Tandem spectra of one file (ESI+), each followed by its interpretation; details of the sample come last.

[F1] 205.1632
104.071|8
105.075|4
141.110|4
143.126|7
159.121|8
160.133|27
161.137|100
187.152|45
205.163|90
Ion formula C10H22NO3+; adduct and structure open. The selected precursor is its M+1 isotope peak. RT = 53 s

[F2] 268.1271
84.081|7 <C5H10N+ loss of C5H9N2NaO4>
86.097|3 <C5H12N+ loss of C5H7N2NaO4>
120.081|5 <C8H10N+ loss of C2H9N2NaO4>
123.044|4 <C7H7O2+ loss of C3H12N3NaO2>
134.097|3 <C9H12N+ loss of CH7N2NaO4>
136.062|9
138.017|3 <C4H5NNaO3+ loss of C6H14N2O>
152.057|5
155.043|64 <C4H8N2NaO3+ loss of C6H11NO>
165.055|3 <C9H9O3+ loss of CH10N3NaO>
176.071|3 <C10H10NO2+ loss of H9N2NaO2>
204.104|3
207.113|9
207.998|9
222.077|7
222.112|14
250.071|3
250.110|8
250.156|7
251.139|5
268.127|100 <precursor>
Tentative composition C10H19N3NaO4+. RT = 56 s

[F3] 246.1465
85.040|6 <C3H5N2O+ loss of C7H15NO3>
86.097|79 <C5H12N+ loss of C5H8N2O4>
87.056|53 <C3H7N2O+ loss of C7H13NO3>
98.024|7 <C4H4NO2+ loss of C6H16N2O2>
110.024|25 <C5H4NO2+ loss of C5H16N2O2>
113.108|11 <C6H13N2+ loss of C4H7NO4>
124.039|6 <C6H6NO2+ loss of C4H14N2O2>
132.102|24 <C6H14NO2+ loss of C4H6N2O2>
141.102|64 <C7H13N2O+ loss of C3H7NO3>
143.118|78 <C7H15N2O+ loss of C3H5NO3>
155.118|10 <C8H15N2O+ loss of C2H5NO3>
166.086|100 <C9H12NO2+ loss of CH8N2O2>
169.097|7 <C8H13N2O2+ loss of C2H7NO2>
171.113|14 <C8H15N2O2+ loss of C2H5NO2>
183.113|15 <C9H15N2O2+ loss of CH5NO2>
187.108|65 <C8H15N2O3+ loss of C2H5NO>
200.141|25
211.108|10 <C10H15N2O3+ loss of H2O + NH3>
212.092|99
228.123|6
229.118|43 <C10H17N2O4+ loss of NH3>
Tentatively Asn-Leu, CC(C)CC(NC(=O)C(N)CC(N)=O)C(=O)O or a related isomer (C10H19N3O4, [M+H]+). Likely class: Carboxylic acids and derivatives. RT = 57 s.
Candidates for C10H19N3O4 [M+H]+, with the chance of each: 40% Asn-Leu, CC(C)CC(NC(=O)C(N)CC(N)=O)C(=O)O | 5% Asparaginyl-Isoleucine, CCC(C)C(NC(=O)C(N)CC(N)=O)C(=O)O | 55% other

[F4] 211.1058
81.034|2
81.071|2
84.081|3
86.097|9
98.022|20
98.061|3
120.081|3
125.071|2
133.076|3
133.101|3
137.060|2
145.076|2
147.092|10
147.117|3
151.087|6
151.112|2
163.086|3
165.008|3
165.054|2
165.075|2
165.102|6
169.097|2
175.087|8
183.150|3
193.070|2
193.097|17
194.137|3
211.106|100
Ion formula C8H16N2NaO3+; adduct and structure open. This ion alone may not settle the call. RT = 58 s

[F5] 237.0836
83.050|2 <C5H7O+ loss of C4H7N2NaO3>
84.081|2 <C5H10N+ loss of C4H4NNaO4>
86.097|2 <C5H12N+ loss of C4H2NNaO4>
94.066|2 <C6H8N+ loss of C3H6NNaO4>
120.081|15 <C8H10N+ loss of CH4NNaO4>
129.103|1 <C6H13N2O+ loss of C3HNaO3>
136.076|3 <C8H10NO+ loss of CH4NNaO3>
137.046|23
138.053|3 <C5H9NNaO2+ loss of C4H5NO2>
140.032|22 <C4H7NNaO3+ loss of C5H7NO>
140.068|1 <C5H11NNaO2+ loss of C4H3NO2>
146.060|4 <C9H8NO+ loss of H6NNaO3>
150.055|1 <C8H8NO2+ loss of CH6NNaO2>
174.055|3
191.118|1
192.065|4
202.050|1
220.059|6 <C9H11NNaO4+ loss of NH3>
237.084|100 <precursor>
Tentative composition C9H14N2NaO4+. RT = 58 s.
Candidates for C9H14N2O4 [M+Na]+, with the chance of each: 12% NC(=O)CCC(=O)N1CCCC1C(=O)O (in silico) | 88% other

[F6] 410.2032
84.082|11 <C5H10N+>
85.029|10 <C4H5O2+>
86.097|7 <C5H12N+>
97.029|6 <C5H5O2+>
100.113|4 <C6H14N+>
105.070|12 <C8H9+>
116.071|4 <C5H10NO2+>
122.097|6 <C8H12N+>
129.103|6
130.122|4 <C7H16NO+>
142.050|5 <C6H8NO3+>
156.066|11 <C7H10NO3+>
174.077|8 <C7H12NO4+>
200.128|7 <C10H18NO3+>
202.144|26 <C10H20NO3+>
212.128|100 <C11H18NO3+ loss of C6H14O7>
214.144|5 <C11H20NO3+ loss of C6H12O7>
230.139|93 <C11H20NO4+ loss of C6H12O6>
232.155|26 <C11H22NO4+ loss of C6H10O6>
246.134|21 <C11H20NO5+ loss of C6H12O5>
248.149|23 <C11H22NO5+ loss of C6H10O5>
357.279|9
374.179|6
392.192|76 <C17H30NO9+ loss of H2O>
410.201|55 <precursor>
Tentative composition C17H32NO10+. A better scan would help confirm this. RT = 63 s

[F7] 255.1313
81.034|1 <C5H5O+ loss of C5H15N2NaO3>
84.045|1 <C4H6NO+ loss of C6H14NNaO3>
84.082|6 <C5H10N+ loss of C5H10NNaO4>
86.097|2 <C5H12N+ loss of C5H8NNaO4>
98.022|2 <C2H5NNaO2+ loss of C8H15NO2>
98.060|1 <C5H8NO+ loss of C5H12NNaO3>
105.070|3 <C8H9+ loss of C2H11N2NaO4>
110.072|3
111.044|1 <C6H7O2+ loss of C4H13N2NaO2>
116.071|2 <C5H10NO2+ loss of C5H10NNaO2>
120.081|2 <C8H10N+ loss of C2H10NNaO4>
142.048|26 <C4H9NNaO3+ loss of C6H11NO>
152.071|1 <C8H10NO2+ loss of C2H10NNaO2>
156.077|3
174.022|7
191.118|1
195.113|2 <C10H15N2O2+ loss of H5NaO2>
196.097|3 <C10H14NO3+ loss of H6NNaO>
209.092|5
211.106|19 <C8H16N2NaO3+ loss of C2H4O>
219.114|2
237.088|2
237.125|7
237.159|1
237.966|2
238.121|1
238.163|2
255.132|100 <precursor>
Ion C10H20N2NaO4+, likely [M+Na]+ of C10H20N2O4; structure open. Likely class: Carboxylic acids and derivatives. A better scan would help confirm this. RT = 64 s

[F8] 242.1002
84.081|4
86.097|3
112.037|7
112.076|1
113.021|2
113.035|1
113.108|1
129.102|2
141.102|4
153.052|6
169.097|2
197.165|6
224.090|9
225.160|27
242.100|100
Ion formula C9H17NNaO5+; adduct and structure open. RT = 65 s

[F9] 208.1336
84.960|4
103.055|11 <C8H7+ loss of C4H11NO2>
107.050|9 <C7H7O+ loss of C5H11NO>
120.081|3 <C8H10N+ loss of C4H8O2>
131.049|27 <C9H7O+ loss of C3H11NO>
144.045|2
146.060|47 <C9H8NO+ loss of C3H10O>
149.060|9 <C9H9O2+ loss of C3H9N>
158.118|2 <C8H16NO2+ loss of C4H2>
162.055|23
162.091|4 <C10H12NO+ loss of C2H6O>
190.050|5
190.086|5
191.118|3
208.133|100 <precursor>
Tentative composition C12H18NO2+. RT = 65 s

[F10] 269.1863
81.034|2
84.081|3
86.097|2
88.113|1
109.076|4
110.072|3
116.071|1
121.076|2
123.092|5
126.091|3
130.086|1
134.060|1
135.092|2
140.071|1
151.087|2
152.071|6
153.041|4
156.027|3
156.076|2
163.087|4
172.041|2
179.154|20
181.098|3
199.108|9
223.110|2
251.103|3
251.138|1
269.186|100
Candidate ion formulas, none certain: C14H25N2O3+ (65% of fragment height). The first would be C14H24N2O3 as [M+H]+. Assuming C14H25N2O3+: main product ions: 199.108 C9H15N2O3+, 181.098 C9H13N2O2+, 179.154 C11H19N2+, 152.071 C8H10NO2+, 151.087 C8H11N2O+, 140.071 C7H10NO2+, 135.092 C8H11N2+, 134.060 C8H8NO+, 130.086 C6H12NO2+, 126.091 C7H12NO+, 123.092 C7H11N2+, 121.076 C7H9N2+, 116.071 C5H10NO2+, 109.076 C6H9N2+, 88.113 C5H14N+, 86.097 C5H12N+, 84.081 C5H10N+, 81.034 C5H5O+. RT = 66 s

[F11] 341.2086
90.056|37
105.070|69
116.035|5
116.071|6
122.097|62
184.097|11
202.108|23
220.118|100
Low-mass fragments fit 122.097 C8H12N+, 116.071 C5H10NO2+, 116.035 C4H6NO3+, 105.070 C8H9+, 90.056 C3H8NO2+. Candidate ion formulas, none certain: C17H29N2O5+ (100% of fragment height). RT = 67 s

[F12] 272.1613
86.097|9 <C5H12N+ loss of C7H10N2O4>
116.071|100 <C5H10NO2+ loss of C7H12N2O2>
129.103|36 <C6H13N2O+ loss of C6H9NO3>
157.097|7 <C7H13N2O2+ loss of C5H9NO2>
173.092|13 <C7H13N2O3+ loss of C5H9NO>
272.160|5 <precursor>
Tentative composition C12H22N3O4+. RT = 70 s

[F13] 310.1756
84.081|6 <C5H10N+>
98.061|13 <C5H8NO+>
116.071|21 <C5H10NO2+ loss of C10H14N2O2>
120.081|15 <C8H10N+ loss of C7H14N2O4>
126.055|22 <C6H8NO2+ loss of C9H16N2O2>
167.118|6 <C9H15N2O+ loss of C6H9NO3>
177.102|12 <C10H13N2O+ loss of C5H11NO3>
195.113|15 <C10H15N2O2+ loss of C5H9NO2>
203.997|15
213.124|100 <C10H17N2O3+ loss of C5H7NO>
222.008|26
264.019|5
282.028|7
292.120|7
310.175|84 <precursor>
[M+H]+ of C15H23N3O4; probably Pro-Pro-Pro, O=C(O)C1CCCN1C(=O)C1CCCN1C(=O)C1CCCN1 or a near isomer. Likely class: Polypeptides. RT = 73 s.
Candidates for C15H23N3O4 [M+H]+, with the chance of each: 74% Pro-Pro-Pro, O=C(O)C1CCCN1C(=O)C1CCCN1C(=O)C1CCCN1 | 26% other

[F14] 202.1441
84.081|3 <C5H10N+ loss of C5H10O3>
86.061|6 <C4H8NO+ loss of C6H12O2>
86.097|5 <C5H12N+ loss of C5H8O3>
87.045|4 <C4H7O2+ loss of C6H13NO>
95.050|3 <C6H7O+ loss of C4H13NO2>
98.024|6 <C4H4NO2+ loss of C6H16O>
100.040|3 <C4H6NO2+ loss of C6H14O>
110.061|4 <C6H8NO+ loss of C4H12O2>
114.055|18 <C5H8NO2+ loss of C5H12O>
116.035|9 <C4H6NO3+ loss of C6H14>
116.071|22 <C5H10NO2+ loss of C5H10O>
124.076|10 <C7H10NO+ loss of C3H10O2>
128.071|12 <C6H10NO2+ loss of C4H10O>
130.123|7 <C7H16NO+ loss of C3H4O2>
132.066|6 <C5H10NO3+ loss of C5H10>
138.092|8 <C8H12NO+ loss of C2H8O2>
142.086|10 <C7H12NO2+ loss of C3H8O>
142.123|3 <C8H16NO+ loss of C2H4O2>
146.081|26 <C6H12NO3+ loss of C4H8>
156.045|3
156.102|12 <C8H14NO2+ loss of C2H6O>
156.138|19 <C9H18NO+ loss of CH2O2>
160.097|6 <C7H14NO3+ loss of C3H6>
166.087|3
174.055|10
184.097|25
184.133|20 <C10H18NO2+ loss of H2O>
202.144|100 <precursor>
Ion C10H20NO3+, likely [M+H]+ of C10H19NO3; structure open. RT = 74 s

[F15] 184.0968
84.082|3 <C5H10N+ loss of C4H4O3>
86.061|4 <C4H8NO+ loss of C5H6O2>
86.097|4 <C5H12N+ loss of C4H2O3>
87.045|4 <C4H7O2+ loss of C5H7NO>
89.043|60
95.050|10 <C6H7O+ loss of C3H7NO2>
98.061|6 <C5H8NO+ loss of C4H6O2>
110.061|7 <C6H8NO+ loss of C3H6O2>
113.060|4 <C6H9O2+ loss of C3H5NO>
113.964|6
114.055|9 <C5H8NO2+ loss of C4H6O>
114.966|4
120.081|4 <C8H10N+ loss of CH2O2 + H2O>
124.076|52 <C7H10NO+ loss of C2H4O2>
125.024|5 <C6H5O3+ loss of C3H9N>
126.055|4 <C6H8NO2+ loss of C3H6O>
128.071|6 <C6H10NO2+ loss of C3H4O>
131.974|3
138.055|12 <C7H8NO2+ loss of C2H6O>
138.074|3
138.092|12 <C8H12NO+ loss of CH2O2>
142.050|5 <C6H8NO3+ loss of C3H6>
142.086|11 <C7H12NO2+ loss of C2H2O>
156.102|5 <C8H14NO2+ loss of CO>
166.050|7
166.086|25 <C9H12NO2+ loss of H2O>
166.123|4
184.097|100 <precursor>
Ion formula C9H14NO3+; adduct and structure open. RT = 76 s

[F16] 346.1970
86.097|100 <C5H12N+>
185.165|90 <C10H21N2O+ loss of C5H7NO5>
213.160|35 <C11H21N2O2+ loss of C4H7NO4>
247.128|13
Ion C15H28N3O6+, likely [M+H]+ of C15H27N3O6; structure open. Likely class: Polypeptides. RT = 77 s.
Candidates for C15H27N3O6 [M+H]+, with the chance of each: 30% Leu-Val-Asp, CC(C)CC(N)C(=O)NC(C(=O)NC(CC(=O)O)C(=O)O)C(C)C | 10% Ile-Val-Asp, CCC(C)C(N)C(=O)NC(C(=O)NC(CC(=O)O)C(=O)O)C(C)C | 60% other

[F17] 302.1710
87.056|4 <C3H7N2O+>
114.092|5 <C6H12NO+ loss of C7H12N2O4>
116.071|100 <C5H10NO2+ loss of C8H14N2O3>
159.113|59 <C7H15N2O2+ loss of C6H9NO3>
187.108|13 <C8H15N2O3+ loss of C5H9NO2>
[M+H]+ of C13H23N3O5; probably Ser-Val-Pro, CC(C)C(NC(=O)C(N)CO)C(=O)N1CCCC1C(=O)O or a near isomer. Likely class: Carboxylic acids and derivatives. RT = 77 s.
Candidates for C13H23N3O5 [M+H]+, with the chance of each: 72% Ser-Val-Pro, CC(C)C(NC(=O)C(N)CO)C(=O)N1CCCC1C(=O)O | 28% other

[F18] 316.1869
84.081|4 <C5H10N+>
101.071|10 <C4H9N2O+>
116.071|100 <C5H10NO2+>
128.107|7 <C7H14NO+ loss of C7H12N2O4>
129.102|4 <C6H13N2O+ loss of C8H13NO4>
173.129|84 <C8H17N2O2+ loss of C6H9NO3>
201.124|24 <C9H17N2O3+ loss of C5H9NO2>
212.092|5 <C10H14NO4+ loss of C4H12N2O>
Tentatively Val-Thr-Pro, CC(C)C(N)C(=O)NC(C(=O)N1CCCC1C(=O)O)C(C)O or a related isomer (C14H25N3O5, [M+H]+). Likely class: Carboxylic acids and derivatives. RT = 77 s.
Candidates for C14H25N3O5 [M+H]+, with the chance of each: 29% Thr-Val-Pro, CC(C)C(NC(=O)C(N)C(C)O)C(=O)N1CCCC1C(=O)O | 5% Val-Thr-Pro, CC(C)C(N)C(=O)NC(C(=O)N1CCCC1C(=O)O)C(C)O | 4% Leu-Ser-Pro, CC(C)CC(N)C(=O)NC(CO)C(=O)N1CCCC1C(=O)O | 4% Ser-Leu-Pro, CC(C)CC(NC(=O)C(N)CO)C(=O)N1CCCC1C(=O)O | 58% other

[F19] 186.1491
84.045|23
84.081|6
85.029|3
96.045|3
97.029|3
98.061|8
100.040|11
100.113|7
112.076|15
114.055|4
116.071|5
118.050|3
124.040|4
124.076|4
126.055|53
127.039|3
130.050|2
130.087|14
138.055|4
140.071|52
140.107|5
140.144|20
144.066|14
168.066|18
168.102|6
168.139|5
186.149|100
Ion C10H20NO2+, likely [M+H]+ of C10H19NO2; structure open. RT = 79 s

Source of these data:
Sample origin: Mus musculus
Mass spectrometer: Q Exactive
Study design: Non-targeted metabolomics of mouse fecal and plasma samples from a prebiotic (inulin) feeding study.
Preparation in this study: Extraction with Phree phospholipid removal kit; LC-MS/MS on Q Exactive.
Sample: extract: Phree phospholipid removal kit; material: feces; treatment: inulin prebiotic
Dataset: Plasma and Fecal Samples
